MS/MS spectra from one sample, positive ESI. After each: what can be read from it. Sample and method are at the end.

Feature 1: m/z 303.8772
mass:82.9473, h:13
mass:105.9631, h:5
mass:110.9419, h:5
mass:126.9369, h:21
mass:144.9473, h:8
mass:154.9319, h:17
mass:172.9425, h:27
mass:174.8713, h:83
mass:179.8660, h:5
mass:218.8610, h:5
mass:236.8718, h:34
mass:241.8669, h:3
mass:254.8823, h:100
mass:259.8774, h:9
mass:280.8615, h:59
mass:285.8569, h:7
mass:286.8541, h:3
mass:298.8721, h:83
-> Reads as inorganic or metal-containing ion. Observed at 0.9 min.

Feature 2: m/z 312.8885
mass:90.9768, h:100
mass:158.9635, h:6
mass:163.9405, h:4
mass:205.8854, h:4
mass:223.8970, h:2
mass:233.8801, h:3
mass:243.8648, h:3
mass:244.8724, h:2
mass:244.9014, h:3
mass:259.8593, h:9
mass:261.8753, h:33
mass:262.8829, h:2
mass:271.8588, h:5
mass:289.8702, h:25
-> Reads as inorganic or metal-containing ion. Observed at 0.9 min.

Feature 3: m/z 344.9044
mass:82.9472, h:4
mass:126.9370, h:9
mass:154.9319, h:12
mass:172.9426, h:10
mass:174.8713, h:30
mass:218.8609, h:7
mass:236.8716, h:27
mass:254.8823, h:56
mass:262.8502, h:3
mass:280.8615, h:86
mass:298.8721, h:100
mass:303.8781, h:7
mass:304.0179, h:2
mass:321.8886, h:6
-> Reads as inorganic or metal-containing ion. Observed at 0.9 min.

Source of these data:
Organism: Escherichia coli
Mass spectrometer: Q Exactive
Strain: Nissle
Treatment: domoic acid
Material: culture extract
Method: chelomics with zinc
Dataset: 01212021 Chelomics-versus-native-metabolomics benchmarking data
